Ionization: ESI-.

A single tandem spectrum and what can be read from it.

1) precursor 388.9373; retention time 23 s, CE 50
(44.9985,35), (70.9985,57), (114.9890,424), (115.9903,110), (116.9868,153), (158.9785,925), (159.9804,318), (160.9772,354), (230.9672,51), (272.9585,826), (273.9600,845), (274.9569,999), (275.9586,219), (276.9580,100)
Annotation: Likely inorganic or metal-containing ion.
